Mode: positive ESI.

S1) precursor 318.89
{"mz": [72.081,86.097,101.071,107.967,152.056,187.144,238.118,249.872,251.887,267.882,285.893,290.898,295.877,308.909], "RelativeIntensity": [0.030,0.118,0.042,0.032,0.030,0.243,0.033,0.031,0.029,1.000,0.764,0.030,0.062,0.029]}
Likely inorganic or metal-containing ion. (p = 0.80). tR 4.7 min.

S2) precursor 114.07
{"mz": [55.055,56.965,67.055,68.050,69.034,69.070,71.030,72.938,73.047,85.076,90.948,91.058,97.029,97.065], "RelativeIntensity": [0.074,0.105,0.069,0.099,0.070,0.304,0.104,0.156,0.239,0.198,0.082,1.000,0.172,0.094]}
Low-mass fragments fit 69.070 C5H9+, 69.034 C4H5O+, 67.055 C5H7+. Formula: undetermined. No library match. tR 4.7 min.

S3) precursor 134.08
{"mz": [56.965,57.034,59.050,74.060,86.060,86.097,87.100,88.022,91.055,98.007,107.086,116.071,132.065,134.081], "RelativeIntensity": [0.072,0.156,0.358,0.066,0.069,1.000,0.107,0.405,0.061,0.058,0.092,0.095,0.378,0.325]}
Low-mass fragments fit 116.071 C5H10NO2+, 86.097 C5H12N+, 86.060 C4H8NO+, 74.060 C3H8NO+, 59.050 C3H7O+, 57.034 C3H5O+. Commonly read as 86.097 (leucine or isoleucine immonium), though other structures fit. Formula: undetermined. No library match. tR 4.7 min.

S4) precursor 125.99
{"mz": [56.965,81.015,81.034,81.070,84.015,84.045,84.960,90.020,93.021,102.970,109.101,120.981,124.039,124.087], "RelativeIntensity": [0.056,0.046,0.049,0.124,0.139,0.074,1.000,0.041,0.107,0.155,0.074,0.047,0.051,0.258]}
Formula: undetermined. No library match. tR 4.7 min.

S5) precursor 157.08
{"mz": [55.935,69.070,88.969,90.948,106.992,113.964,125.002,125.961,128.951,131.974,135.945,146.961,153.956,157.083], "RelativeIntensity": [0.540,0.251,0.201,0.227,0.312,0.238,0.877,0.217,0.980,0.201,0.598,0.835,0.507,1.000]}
Low-mass fragments fit 69.070 C5H9+. Formula: undetermined. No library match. tR 4.7 min.

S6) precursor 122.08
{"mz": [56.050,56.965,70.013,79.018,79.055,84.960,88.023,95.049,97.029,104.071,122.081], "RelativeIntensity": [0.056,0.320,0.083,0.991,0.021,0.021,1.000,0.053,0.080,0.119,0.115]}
Low-mass fragments fit 104.071 C4H10NO2+. Formula: undetermined. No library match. tR 4.7 min.

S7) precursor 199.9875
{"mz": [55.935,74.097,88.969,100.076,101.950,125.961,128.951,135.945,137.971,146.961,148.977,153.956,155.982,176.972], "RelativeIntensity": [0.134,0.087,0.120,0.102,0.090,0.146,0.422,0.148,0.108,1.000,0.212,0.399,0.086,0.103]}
Likely inorganic or metal-containing ion. (p = 0.80). tR 4.7 min.

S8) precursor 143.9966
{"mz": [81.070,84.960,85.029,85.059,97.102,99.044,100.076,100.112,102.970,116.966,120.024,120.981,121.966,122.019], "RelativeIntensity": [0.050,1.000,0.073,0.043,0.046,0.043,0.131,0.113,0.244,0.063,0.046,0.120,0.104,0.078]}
Formula: undetermined. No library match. tR 4.8 min.

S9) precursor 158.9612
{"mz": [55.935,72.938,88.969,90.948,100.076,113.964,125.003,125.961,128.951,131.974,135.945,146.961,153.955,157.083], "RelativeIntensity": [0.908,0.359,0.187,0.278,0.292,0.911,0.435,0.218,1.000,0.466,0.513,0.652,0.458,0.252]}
Probably not a sample metabolite as such: iron adduct ion, FeC3H5NO3+. (p = 0.97). tR 4.8 min.

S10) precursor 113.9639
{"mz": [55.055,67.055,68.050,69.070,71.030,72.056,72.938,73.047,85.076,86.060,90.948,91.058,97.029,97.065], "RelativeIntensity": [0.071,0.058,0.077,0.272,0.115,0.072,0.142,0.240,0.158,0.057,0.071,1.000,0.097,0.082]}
Formula: undetermined. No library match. tR 4.8 min.

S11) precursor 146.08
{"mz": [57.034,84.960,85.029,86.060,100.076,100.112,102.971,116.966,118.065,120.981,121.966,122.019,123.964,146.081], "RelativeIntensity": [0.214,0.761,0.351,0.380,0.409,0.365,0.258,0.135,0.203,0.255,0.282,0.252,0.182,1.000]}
Low-mass fragments fit 100.076 C5H10NO+, 86.060 C4H8NO+, 85.029 C4H5O2+. Formula: undetermined. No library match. tR 4.8 min.

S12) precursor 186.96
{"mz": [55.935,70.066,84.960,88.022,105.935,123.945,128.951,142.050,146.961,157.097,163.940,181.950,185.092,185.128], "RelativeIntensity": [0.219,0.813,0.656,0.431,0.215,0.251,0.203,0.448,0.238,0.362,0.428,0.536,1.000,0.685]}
Likely inorganic or metal-containing ion. This scan alone may not settle the call. (p = 0.78). tR 4.8 min.

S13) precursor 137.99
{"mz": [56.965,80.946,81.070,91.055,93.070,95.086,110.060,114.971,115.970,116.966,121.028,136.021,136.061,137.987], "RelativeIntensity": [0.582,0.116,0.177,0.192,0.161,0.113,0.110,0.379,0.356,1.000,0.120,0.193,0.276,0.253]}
Formula: undetermined. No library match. tR 4.8 min.

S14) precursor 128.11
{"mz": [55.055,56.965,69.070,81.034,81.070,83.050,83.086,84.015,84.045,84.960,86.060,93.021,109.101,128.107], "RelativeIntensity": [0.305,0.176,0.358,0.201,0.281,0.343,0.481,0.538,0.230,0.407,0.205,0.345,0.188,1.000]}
Formula: undetermined. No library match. tR 4.8 min.

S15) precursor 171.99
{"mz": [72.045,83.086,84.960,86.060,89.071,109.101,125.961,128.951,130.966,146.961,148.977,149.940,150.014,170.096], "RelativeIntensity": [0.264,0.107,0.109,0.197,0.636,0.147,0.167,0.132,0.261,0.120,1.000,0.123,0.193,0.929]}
Probably not a sample metabolite as such: iron adduct ion, FeC2H9N2O2Na+. (p = 0.89). tR 4.9 min.

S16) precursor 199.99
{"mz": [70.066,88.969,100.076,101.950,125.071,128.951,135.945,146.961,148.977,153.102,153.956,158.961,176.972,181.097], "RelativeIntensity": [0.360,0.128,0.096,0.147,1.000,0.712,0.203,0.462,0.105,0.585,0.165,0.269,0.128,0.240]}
Likely inorganic or metal-containing ion. This scan alone may not settle the call. (p = 0.78). tR 4.9 min.

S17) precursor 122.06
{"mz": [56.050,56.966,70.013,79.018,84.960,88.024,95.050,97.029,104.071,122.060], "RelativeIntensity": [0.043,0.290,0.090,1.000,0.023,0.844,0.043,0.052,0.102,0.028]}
Low-mass fragments fit 79.018 C5H3O+. Formula: undetermined. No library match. tR 5.0 min.

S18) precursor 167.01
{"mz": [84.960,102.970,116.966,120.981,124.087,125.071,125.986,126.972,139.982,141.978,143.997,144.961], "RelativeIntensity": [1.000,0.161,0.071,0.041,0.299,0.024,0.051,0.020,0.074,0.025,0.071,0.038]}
Probably not a sample metabolite as such: calcium adduct ion, CaC5H7N2O2+. (p = 0.89). tR 5.0 min.

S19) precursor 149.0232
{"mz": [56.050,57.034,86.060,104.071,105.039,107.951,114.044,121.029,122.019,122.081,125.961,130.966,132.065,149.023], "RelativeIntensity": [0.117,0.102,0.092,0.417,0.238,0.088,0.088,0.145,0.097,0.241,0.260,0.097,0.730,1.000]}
Low-mass fragments fit 86.060 C4H8NO+. Formula: undetermined. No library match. tR 5.0 min.

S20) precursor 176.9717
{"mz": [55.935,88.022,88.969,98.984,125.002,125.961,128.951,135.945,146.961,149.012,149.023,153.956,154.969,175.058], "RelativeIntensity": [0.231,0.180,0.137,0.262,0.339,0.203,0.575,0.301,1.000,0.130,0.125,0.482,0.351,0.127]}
Likely inorganic or metal-containing ion. (p = 0.80). tR 5.0 min.

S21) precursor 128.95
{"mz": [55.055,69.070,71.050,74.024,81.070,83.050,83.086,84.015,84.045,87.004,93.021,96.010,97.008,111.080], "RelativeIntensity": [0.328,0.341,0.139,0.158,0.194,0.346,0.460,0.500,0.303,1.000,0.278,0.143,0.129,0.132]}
Formula: undetermined. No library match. tR 5.1 min.

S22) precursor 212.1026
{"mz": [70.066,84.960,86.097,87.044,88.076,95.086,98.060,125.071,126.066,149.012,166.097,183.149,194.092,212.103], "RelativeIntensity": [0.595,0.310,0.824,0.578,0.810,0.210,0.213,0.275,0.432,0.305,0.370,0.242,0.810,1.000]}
Low-mass fragments fit 126.066 C5H8N3O+, 125.071 C6H9N2O+, 98.060 C5H8NO+, 88.076 C4H10NO+, 87.044 C4H7O2+, 86.097 C5H12N+, 70.066 C4H8N+. Commonly read as 86.097 (leucine or isoleucine immonium), 70.066 (proline immonium), though other structures fit. Formula: undetermined. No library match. tR 5.1 min.

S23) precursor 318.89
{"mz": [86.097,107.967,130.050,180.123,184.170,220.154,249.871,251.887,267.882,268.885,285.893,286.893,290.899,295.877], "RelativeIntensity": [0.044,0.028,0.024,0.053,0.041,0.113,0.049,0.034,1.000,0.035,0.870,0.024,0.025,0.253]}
Likely inorganic or metal-containing ion. (p = 0.80). tR 5.1 min.

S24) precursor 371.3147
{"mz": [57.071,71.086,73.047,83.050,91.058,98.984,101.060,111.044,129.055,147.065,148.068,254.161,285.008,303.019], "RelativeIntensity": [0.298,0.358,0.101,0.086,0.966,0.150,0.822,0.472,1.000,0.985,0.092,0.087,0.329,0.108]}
Low-mass fragments fit 129.055 C6H9O3+, 111.044 C6H7O2+, 101.060 C5H9O2+, 83.050 C5H7O+, 71.086 C5H11+. Formula: undetermined. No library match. tR 5.1 min.

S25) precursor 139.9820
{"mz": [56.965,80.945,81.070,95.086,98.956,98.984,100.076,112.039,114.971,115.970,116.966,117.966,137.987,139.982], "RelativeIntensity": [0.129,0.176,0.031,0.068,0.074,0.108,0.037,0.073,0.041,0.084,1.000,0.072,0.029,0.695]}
Formula: undetermined. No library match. tR 5.1 min.

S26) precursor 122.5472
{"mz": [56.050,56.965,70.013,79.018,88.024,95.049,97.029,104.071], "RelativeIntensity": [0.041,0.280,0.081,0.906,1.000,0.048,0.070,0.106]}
Formula: undetermined. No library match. tR 5.1 min.

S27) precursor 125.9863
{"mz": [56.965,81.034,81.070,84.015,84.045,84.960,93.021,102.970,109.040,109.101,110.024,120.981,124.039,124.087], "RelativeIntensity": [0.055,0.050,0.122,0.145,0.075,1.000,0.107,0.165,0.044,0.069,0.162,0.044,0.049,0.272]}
Formula: undetermined. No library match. tR 5.1 min.

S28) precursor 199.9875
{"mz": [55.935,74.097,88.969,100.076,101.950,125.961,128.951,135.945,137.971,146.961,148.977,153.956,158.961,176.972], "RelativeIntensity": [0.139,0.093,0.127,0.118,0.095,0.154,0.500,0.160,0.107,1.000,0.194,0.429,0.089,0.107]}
Likely inorganic or metal-containing ion. (p = 0.80). tR 5.1 min.

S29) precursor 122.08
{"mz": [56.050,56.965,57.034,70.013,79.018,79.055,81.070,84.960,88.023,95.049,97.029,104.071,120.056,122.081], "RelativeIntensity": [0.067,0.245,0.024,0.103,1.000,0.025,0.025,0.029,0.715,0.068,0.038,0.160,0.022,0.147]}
Low-mass fragments fit 104.071 C4H10NO2+. Formula: undetermined. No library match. tR 5.2 min.

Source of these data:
Source: Nostoc punctiforme
Acquired on: Q Exactive
Study design: Nostoc punctiforme wild type and a pks2 knockout mutant were grown on nitrogen-replete (BG11) and nitrogen-free (BG110) agar. Colonies and surrounding agar were extracted to compare metabolite profiles between mutant and wild type.
Preparation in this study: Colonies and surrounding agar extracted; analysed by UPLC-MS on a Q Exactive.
Strain: ATCC 29133 (PCC 73102)
Extract: colony and surrounding agar
Medium: BG11 agar (with nitrogen)
Genotype: pks2 knockout
Title: Nostoc punctiforme ATCC 29133
Repository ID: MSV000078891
